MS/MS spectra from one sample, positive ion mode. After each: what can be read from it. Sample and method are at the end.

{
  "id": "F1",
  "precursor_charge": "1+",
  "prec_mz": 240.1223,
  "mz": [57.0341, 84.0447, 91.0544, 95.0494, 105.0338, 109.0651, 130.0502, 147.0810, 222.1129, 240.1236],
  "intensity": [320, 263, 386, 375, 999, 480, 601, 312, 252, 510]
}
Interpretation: C12H18NO4+; most likely C12H17NO4 as [M+H]+. No structure assigned. Class: Carboxylic acids and derivatives. Elutes at 74 s.
Annotated peaks: 57.0341: C3H5O+ (loss of C9H13NO3); 84.0447: C4H6NO+ (loss of C8H12O3); 91.0544: C7H7+ (loss of C5H11NO4); 95.0494: C6H7O+ (loss of C6H11NO3); 105.0338: C7H5O+ (loss of C5H13NO3); 109.0651: C7H9O+ (loss of C5H9NO3); 130.0502: C5H8NO3+ (loss of C7H10O); 147.0810: C10H11O+ (loss of C2H7NO3); 222.1129: C12H16NO3+ (loss of H2O); 240.1236: precursor

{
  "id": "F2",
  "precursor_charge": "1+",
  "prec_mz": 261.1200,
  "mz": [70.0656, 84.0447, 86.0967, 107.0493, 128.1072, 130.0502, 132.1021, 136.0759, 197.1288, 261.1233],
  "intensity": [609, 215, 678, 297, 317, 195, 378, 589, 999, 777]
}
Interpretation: Fragments with one fitting formula: 136.0759 C8H10NO+, 132.1021 C6H14NO2+, 130.0502 C5H8NO3+, 128.1072 C7H14NO+, 107.0493 C7H7O+, 86.0967 C5H12N+, 84.0447 C4H6NO+, 70.0656 C4H8N+. Elutes at 83 s.

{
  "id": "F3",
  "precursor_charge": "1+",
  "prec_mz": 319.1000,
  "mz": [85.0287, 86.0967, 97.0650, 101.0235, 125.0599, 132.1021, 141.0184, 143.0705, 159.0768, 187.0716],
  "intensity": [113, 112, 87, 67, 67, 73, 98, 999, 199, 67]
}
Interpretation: Fragments with one fitting formula: 159.0768 C6H11N2O3+, 143.0705 C7H11O3+, 132.1021 C6H14NO2+, 125.0599 C7H9O2+, 101.0235 C4H5O3+, 97.0650 C6H9O+, 86.0967 C5H12N+, 85.0287 C4H5O2+. Candidate ion formulas, none certain: C9H15N6O7+, score 0.14. Elutes at 72 s.

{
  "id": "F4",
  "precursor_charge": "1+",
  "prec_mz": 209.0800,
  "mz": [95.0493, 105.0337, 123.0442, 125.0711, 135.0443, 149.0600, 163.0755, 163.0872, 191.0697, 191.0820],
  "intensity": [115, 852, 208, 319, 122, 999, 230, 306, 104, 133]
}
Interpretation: Best ion formula, uncertain: C11H13O4+. Elutes at 78 s.
Annotated peaks: 95.0493: C6H7O+ (loss of C5H6O3); 105.0337: C7H5O+ (loss of C4H8O3); 123.0442: C7H7O2+ (loss of C4H6O2); 135.0443: C8H7O2+ (loss of C3H6O2); 149.0600: C9H9O2+ (loss of C2H4O2); 163.0755: C10H11O2+ (loss of CH2O2); 191.0697: C11H11O3+ (loss of H2O)

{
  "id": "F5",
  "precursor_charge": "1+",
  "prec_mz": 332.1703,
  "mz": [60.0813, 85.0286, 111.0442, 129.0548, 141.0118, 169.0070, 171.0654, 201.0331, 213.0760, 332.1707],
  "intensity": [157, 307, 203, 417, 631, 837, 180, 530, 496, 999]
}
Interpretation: Best ion formula, uncertain: C15H26NO7+. Elutes at 71 s.
Annotated peaks: 60.0813: C3H10N+; 85.0286: C4H5O2+; 111.0442: C6H7O2+; 129.0548: C6H9O3+; 171.0654: C8H11O4+ (loss of C7H15NO3); 213.0760: C10H13O5+ (loss of C5H13NO2); 332.1707: precursor

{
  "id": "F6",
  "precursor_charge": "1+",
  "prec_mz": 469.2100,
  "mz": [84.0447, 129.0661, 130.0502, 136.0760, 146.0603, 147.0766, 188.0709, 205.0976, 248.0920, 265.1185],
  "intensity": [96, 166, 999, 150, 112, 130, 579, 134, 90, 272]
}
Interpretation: Best ion formula, uncertain: C24H29N4O6+. Class: Carboxylic acids and derivatives. Elutes at 83 s.
Annotated peaks: 84.0447: C4H6NO+; 129.0661: C5H9N2O2+; 130.0502: C5H8NO3+; 136.0760: C8H10NO+; 146.0603: C9H8NO+; 147.0766: C5H11N2O3+; 188.0709: C11H10NO2+; 205.0976: C11H13N2O2+; 248.0920: C13H14NO4+; 265.1185: C13H17N2O4+

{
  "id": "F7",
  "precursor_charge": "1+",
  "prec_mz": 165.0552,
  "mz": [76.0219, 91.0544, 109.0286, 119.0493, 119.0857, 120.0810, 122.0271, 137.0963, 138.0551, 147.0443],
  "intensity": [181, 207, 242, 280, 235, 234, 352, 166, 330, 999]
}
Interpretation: Neutral losses: H2O to 147.0443, CH2O2 to 119.0493, C2H2O3 to 91.0544. Fragments with one fitting formula: 109.0286 C6H5O2+, 91.0544 C7H7+. Elutes at 72 s.

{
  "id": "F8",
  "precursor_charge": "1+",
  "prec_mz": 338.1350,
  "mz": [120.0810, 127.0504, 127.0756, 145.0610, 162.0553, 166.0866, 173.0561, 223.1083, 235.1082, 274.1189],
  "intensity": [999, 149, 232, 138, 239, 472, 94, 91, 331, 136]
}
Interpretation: Tentatively Asp-Gly-Phe, NC(CC(=O)O)C(=O)NCC(=O)NC(Cc1ccccc1)C(=O)O or a related isomer (C15H19N3O6, [M+H]+). Elutes at 74 s.
Annotated peaks: 120.0810: C8H10N+; 127.0504: C5H7N2O2+; 127.0756: C7H11O2+; 145.0610: C5H9N2O3+ (loss of C10H11NO3); 162.0553: C9H8NO2+ (loss of C6H12N2O4); 166.0866: C9H12NO2+ (loss of C6H8N2O4); 173.0561: C6H9N2O4+ (loss of C9H11NO2); 223.1083: C11H15N2O3+ (loss of C4H5NO3); 235.1082: C12H15N2O3+ (loss of C3H5NO3); 274.1189: C14H16N3O3+ (loss of CH2O2 + H2O)
Candidates for C15H19N3O6 [M+H]+, with the chance of each: 14% Asp-Gly-Phe, NC(CC(=O)O)C(=O)NCC(=O)NC(Cc1ccccc1)C(=O)O; 3% Gly-Asp-Phe, NCC(=O)NC(CC(=O)O)C(=O)NC(Cc1ccccc1)C(=O)O; 83% other

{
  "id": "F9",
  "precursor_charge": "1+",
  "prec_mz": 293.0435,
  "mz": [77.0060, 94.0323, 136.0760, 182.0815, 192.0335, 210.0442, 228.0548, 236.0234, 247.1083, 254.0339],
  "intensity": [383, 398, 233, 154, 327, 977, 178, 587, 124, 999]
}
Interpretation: Likely calcium adduct ion: CaC11H13N2O5+. Elutes at 82 s.

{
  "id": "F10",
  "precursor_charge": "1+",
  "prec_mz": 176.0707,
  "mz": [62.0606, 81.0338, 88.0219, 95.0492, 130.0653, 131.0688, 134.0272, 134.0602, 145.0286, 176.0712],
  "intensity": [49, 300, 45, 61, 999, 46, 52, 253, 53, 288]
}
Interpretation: Tentatively Indole-3-acetic acid, O=C(O)Cc1c[nH]c2ccccc12 or a related isomer (C10H9NO2, [M+H]+). Class: Indoles and derivatives. Elutes at 81 s.
Annotated peaks: 81.0338: C5H5O+ (loss of C5H5NO); 95.0492: C6H7O+ (loss of C4H3NO); 130.0653: C9H8N+ (loss of CH2O2); 134.0602: C8H8NO+ (loss of C2H2O); 145.0286: C9H5O2+ (loss of CH5N); 176.0712: precursor
Candidates for C10H9NO2 [M+H]+, with the chance of each: 45% Indole-3-acetic acid, O=C(O)Cc1c[nH]c2ccccc12; 4% 1H-indol-3-ylmethyl formate, O=COCc1c[nH]c2ccccc12; 51% other

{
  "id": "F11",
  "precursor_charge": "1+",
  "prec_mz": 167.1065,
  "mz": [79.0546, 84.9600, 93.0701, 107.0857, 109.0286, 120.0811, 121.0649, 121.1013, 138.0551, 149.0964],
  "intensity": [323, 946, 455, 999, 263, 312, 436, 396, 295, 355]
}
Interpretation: Neutral losses: H2O to 149.0964, CH2O2 to 121.1013, C2H6O to 121.0649, C2H4O2 to 107.0857. Fragments with one fitting formula: 149.0964 C10H13O+, 121.1013 C9H13+, 120.0811 C8H10N+, 109.0286 C6H5O2+, 107.0857 C8H11+, 93.0701 C7H9+, 79.0546 C6H7+. Elutes at 68 s.

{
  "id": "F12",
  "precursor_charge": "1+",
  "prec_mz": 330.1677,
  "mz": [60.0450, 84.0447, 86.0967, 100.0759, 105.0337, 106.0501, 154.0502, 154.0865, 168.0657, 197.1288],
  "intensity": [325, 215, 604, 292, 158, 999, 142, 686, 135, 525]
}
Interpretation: Best ion formula, uncertain: C14H24N3O6+. This scan alone may not settle the call. Elutes at 80 s.
Annotated peaks: 60.0450: C2H6NO+; 84.0447: C4H6NO+; 86.0967: C5H12N+; 100.0759: C5H10NO+; 105.0337: C7H5O+; 106.0501: C3H8NO3+; 154.0502: C7H8NO3+ (loss of C7H16N2O3); 154.0865: C8H12NO2+ (loss of C6H12N2O4); 168.0657: C8H10NO3+ (loss of C6H14N2O3); 197.1288: C10H17N2O2+ (loss of C4H7NO4)

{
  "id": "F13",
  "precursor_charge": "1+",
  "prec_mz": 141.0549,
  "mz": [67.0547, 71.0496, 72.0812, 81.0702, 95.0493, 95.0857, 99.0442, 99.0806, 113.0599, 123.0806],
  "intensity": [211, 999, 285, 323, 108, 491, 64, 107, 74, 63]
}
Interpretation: C7H9O3+; most likely C7H8O3 as [M+H]+. No structure assigned. Elutes at 67 s.
Annotated peaks: 67.0547: C5H7+ (loss of C2H2O3); 71.0496: C4H7O+ (loss of C3H2O2); 95.0493: C6H7O+ (loss of CH2O2); 99.0442: C5H7O2+ (loss of C2H2O); 113.0599: C6H9O2+ (loss of CO)

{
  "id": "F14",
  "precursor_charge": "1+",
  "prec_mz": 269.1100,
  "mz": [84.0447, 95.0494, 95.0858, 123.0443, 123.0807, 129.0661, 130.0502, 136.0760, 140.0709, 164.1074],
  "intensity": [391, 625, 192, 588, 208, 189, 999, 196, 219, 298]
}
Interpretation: Fragments with one fitting formula: 140.0709 C7H10NO2+, 130.0502 C5H8NO3+, 129.0661 C5H9N2O2+, 95.0494 C6H7O+, 84.0447 C4H6NO+. Elutes at 83 s.

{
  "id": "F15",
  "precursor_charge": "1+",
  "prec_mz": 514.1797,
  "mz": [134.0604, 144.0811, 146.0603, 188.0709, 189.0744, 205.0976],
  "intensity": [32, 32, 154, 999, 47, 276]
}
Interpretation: Candidate ion formulas, none certain: C29H28N3O4S+, score 0.08. Elutes at 74 s.

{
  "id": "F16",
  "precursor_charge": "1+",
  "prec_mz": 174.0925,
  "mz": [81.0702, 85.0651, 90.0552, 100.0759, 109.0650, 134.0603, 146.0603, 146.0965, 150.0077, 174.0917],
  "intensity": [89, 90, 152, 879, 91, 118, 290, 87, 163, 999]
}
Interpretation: Neutral losses: C2H4 to 146.0603. Fragments with one fitting formula: 146.0965 C10H12N+, 81.0702 C6H9+. Elutes at 82 s.

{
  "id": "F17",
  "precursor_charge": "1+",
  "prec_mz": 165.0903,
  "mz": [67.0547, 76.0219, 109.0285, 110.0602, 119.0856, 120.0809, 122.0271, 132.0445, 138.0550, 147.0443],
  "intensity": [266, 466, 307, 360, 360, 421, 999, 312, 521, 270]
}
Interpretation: Neutral losses: CH2O2 to 119.0856, C4H8 to 109.0285. Fragments with one fitting formula: 120.0809 C8H10N+, 119.0856 C9H11+, 67.0547 C5H7+. Elutes at 84 s.

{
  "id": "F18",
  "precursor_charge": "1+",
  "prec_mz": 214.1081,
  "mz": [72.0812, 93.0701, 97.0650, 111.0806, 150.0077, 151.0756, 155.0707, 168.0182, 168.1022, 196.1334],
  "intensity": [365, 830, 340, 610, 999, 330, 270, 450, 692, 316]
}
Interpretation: C10H16NO4+; most likely C10H15NO4 as [M+H]+. No structure assigned. Class: Carboxylic acids and derivatives. Elutes at 80 s.
Annotated peaks: 72.0812: C4H10N+ (loss of C6H6O4); 93.0701: C7H9+ (loss of C3H7NO4); 97.0650: C6H9O+ (loss of C4H7NO3); 111.0806: C7H11O+ (loss of C3H5NO3); 151.0756: C9H11O2+ (loss of CH5NO2); 155.0707: C8H11O3+ (loss of C2H5NO); 168.1022: C9H14NO2+ (loss of CH2O2)

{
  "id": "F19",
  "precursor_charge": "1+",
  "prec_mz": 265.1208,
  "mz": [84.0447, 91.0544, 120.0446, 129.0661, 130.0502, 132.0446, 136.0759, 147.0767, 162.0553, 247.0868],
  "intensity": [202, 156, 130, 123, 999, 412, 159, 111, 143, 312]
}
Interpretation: C13H17N2O4+; most likely C13H16N2O4 as [M+H]+. No structure assigned. Elutes at 77 s.
Annotated peaks: 84.0447: C4H6NO+ (loss of C9H11NO3); 91.0544: C7H7+ (loss of C6H10N2O4); 120.0446: C7H6NO+ (loss of C6H11NO3); 129.0661: C5H9N2O2+ (loss of C8H8O2); 130.0502: C5H8NO3+ (loss of C8H9NO); 132.0446: C8H6NO+ (loss of C5H11NO3); 136.0759: C8H10NO+ (loss of C5H7NO3); 147.0767: C5H11N2O3+ (loss of C8H6O); 162.0553: C9H8NO2+ (loss of C4H9NO2)
Candidates for C13H16N2O4 [M+H]+, with the chance of each: 10% Phenylacetylglutamine, NC(=O)CCC(NC(=O)Cc1ccccc1)C(=O)O; 90% other

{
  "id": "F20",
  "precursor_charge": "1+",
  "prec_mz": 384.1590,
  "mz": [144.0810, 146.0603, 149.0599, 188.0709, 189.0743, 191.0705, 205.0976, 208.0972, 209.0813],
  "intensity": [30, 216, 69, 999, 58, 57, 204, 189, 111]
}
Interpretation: Candidate ion formulas, none certain: C17H26N3O5S+, score 0.33. Elutes at 76 s.

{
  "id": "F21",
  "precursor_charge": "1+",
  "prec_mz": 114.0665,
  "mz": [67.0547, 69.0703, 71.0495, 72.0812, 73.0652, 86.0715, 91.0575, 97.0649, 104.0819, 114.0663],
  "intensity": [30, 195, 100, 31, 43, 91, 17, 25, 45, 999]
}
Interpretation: Best ion formula, uncertain: C4H8N3O+. This spectrum alone may not be enough to confirm it. Elutes at 84 s.

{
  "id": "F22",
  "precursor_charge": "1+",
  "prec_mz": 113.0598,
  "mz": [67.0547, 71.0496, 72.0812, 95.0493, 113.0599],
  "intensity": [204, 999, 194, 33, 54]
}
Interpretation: C6H9O2+; most likely C6H8O2 as [M+H]+. No structure assigned. Elutes at 66 s.
Annotated peaks: 67.0547: C5H7+ (loss of CH2O2); 71.0496: C4H7O+ (loss of C2H2O); 113.0599: precursor

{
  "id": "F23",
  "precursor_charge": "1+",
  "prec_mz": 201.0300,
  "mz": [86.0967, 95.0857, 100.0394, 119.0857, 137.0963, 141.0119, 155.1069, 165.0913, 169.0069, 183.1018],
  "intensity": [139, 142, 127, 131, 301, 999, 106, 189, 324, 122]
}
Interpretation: Not annotated. Elutes at 65 s.

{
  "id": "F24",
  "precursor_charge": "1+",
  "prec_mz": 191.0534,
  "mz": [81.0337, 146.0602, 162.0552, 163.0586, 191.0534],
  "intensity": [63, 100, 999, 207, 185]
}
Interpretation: C10H8NO3+; most likely C10H7NO3 as [M+H]+. No structure assigned. The selected precursor is its M+1 isotope peak. Elutes at 80 s.

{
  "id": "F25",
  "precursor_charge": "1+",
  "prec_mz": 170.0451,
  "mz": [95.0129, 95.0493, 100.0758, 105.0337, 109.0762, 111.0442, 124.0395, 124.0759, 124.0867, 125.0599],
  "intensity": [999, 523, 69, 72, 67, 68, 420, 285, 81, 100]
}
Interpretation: Tentatively N-(2-furoyl)glycine, O=C(O)CNC(=O)c1ccco1 (C7H7NO4, [M+H]+). Elutes at 84 s.
Annotated peaks: 95.0129: C5H3O2+ (loss of C2H5NO2); 95.0493: C6H7O+ (loss of CHNO3); 111.0442: C6H7O2+ (loss of CHNO2); 124.0395: C6H6NO2+ (loss of CH2O2)
Candidates for C7H7NO4 [M+H]+, with the chance of each: 57% N-(2-furoyl)glycine, O=C(O)CNC(=O)c1ccco1; 43% other

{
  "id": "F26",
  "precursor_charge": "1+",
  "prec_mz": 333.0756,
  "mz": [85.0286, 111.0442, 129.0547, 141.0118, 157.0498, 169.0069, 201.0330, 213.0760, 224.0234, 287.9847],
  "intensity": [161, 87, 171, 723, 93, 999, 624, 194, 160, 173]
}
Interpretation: Likely COC(=O)Cc1cn(C2OC(CO)C(O)C2O)c(=S)[nH]c1=O (C12H16N2O7S, [M+H]+). Class: Pyrimidine nucleosides. Elutes at 70 s.
Annotated peaks: 85.0286: C4H5O2+; 111.0442: C6H7O2+; 129.0547: C6H9O3+; 141.0118: C5H5N2OS+ (loss of C7H12O6); 157.0498: C7H9O4+ (loss of C5H8N2O3S); 169.0069: C6H5N2O2S+ (loss of C6H12O5); 201.0330: C7H9N2O3S+ (loss of C5H8O4); 213.0760: C10H13O5+ (loss of C2H4N2O2S); 224.0234: C6H10NO6S+ (loss of C6H7NO)
Candidates, with the chance of each: 72% COC(=O)Cc1cn(C2OC(CO)C(O)C2O)c(=S)[nH]c1=O as [M+H]+; 4% COC(=O)CSc1[nH]c(=O)cc[n+]1C1OC(CO)C(O)C1O as [M+H]+; 24% other

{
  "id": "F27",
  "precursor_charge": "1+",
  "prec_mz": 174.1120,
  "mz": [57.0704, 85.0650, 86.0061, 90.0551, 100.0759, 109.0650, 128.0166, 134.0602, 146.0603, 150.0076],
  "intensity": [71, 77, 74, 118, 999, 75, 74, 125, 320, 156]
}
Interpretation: C8H16NO3+; most likely C8H15NO3 as [M+H]+. No structure assigned. Elutes at 75 s.
Annotated peaks: 57.0704: C4H9+ (loss of C4H7NO3); 85.0650: C5H9O+ (loss of C3H7NO2); 90.0551: C3H8NO2+ (loss of C5H8O); 100.0759: C5H10NO+ (loss of C3H6O2); 109.0650: C7H9O+ (loss of CH7NO2)

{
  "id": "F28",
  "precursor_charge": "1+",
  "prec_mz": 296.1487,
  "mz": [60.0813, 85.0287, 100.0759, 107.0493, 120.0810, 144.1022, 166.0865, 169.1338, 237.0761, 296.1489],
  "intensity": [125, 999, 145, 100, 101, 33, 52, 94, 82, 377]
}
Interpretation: C15H22NO5+; most likely C15H21NO5 as [M+H]+. No structure assigned. Elutes at 69 s.
Annotated peaks: 60.0813: C3H10N+; 85.0287: C4H5O2+; 100.0759: C5H10NO+ (loss of C10H12O4); 107.0493: C7H7O+ (loss of C8H15NO4); 120.0810: C8H10N+ (loss of C7H12O5); 166.0865: C9H12NO2+ (loss of C6H10O3); 237.0761: C12H13O5+ (loss of C3H9N); 296.1489: precursor
Candidates for C15H21NO5 [M+H]+, with the chance of each: 26% 4-hydroxyphenylacetoylcarnitine, C[N+](C)(C)CC(CC(=O)[O-])OC(=O)Cc1ccc(O)cc1; 74% other

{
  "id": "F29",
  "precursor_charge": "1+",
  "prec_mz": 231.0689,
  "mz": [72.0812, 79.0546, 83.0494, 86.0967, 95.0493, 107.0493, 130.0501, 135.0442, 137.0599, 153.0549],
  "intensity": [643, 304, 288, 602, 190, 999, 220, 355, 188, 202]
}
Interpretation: Fragments with one fitting formula: 153.0549 C8H9O3+, 107.0493 C7H7O+, 95.0493 C6H7O+, 83.0494 C5H7O+, 79.0546 C6H7+. Elutes at 70 s.

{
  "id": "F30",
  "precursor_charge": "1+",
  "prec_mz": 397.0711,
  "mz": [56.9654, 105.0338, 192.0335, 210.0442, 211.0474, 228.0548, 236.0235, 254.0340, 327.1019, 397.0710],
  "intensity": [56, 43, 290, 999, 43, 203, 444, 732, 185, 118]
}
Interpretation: Candidate ion formulas, none certain: C16H17N2O8S+, score 0.27. Elutes at 77 s.

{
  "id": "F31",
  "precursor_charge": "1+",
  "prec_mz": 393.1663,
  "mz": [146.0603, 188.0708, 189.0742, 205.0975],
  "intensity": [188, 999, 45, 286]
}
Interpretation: Candidate ion formulas, none certain: C19H25N2O7+, score 0.75. Top candidate: [M+H]+ of C19H24N2O7. Under C19H25N2O7+: main product ions: 205.0975 C11H13N2O2+, 188.0708 C11H10NO2+, 146.0603 C9H8NO+. Elutes at 70 s.

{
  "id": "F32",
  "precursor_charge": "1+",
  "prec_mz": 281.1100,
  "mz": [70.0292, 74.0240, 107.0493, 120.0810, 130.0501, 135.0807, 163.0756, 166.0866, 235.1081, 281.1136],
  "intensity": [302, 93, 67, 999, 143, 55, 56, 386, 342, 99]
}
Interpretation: Fragments with one fitting formula: 130.0501 C5H8NO3+, 120.0810 C8H10N+, 107.0493 C7H7O+, 74.0240 C2H4NO2+, 70.0292 C3H4NO+. Elutes at 67 s.

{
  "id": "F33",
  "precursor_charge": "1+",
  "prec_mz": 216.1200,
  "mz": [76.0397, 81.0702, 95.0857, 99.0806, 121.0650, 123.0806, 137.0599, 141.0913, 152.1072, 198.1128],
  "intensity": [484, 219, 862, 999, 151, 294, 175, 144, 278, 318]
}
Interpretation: Fragments with one fitting formula: 141.0913 C8H13O2+, 76.0397 C2H6NO2+. Elutes at 73 s.

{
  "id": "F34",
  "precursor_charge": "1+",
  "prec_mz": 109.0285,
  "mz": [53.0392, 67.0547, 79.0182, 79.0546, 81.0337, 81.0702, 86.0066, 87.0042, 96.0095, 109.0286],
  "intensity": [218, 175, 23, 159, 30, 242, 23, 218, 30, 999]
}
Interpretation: Composition C6H5O2+; not identified further. Elutes at 68 s.

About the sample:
Source: Homo sapiens
Acquired on: Q Exactive
Extract: methanol
Clinical group: healthy
Material: urine
Method: C18 positive ESI, Q Exactive
Data set: Amerindians UrbanizationGradient
Tags: feces, urine, skin, urban
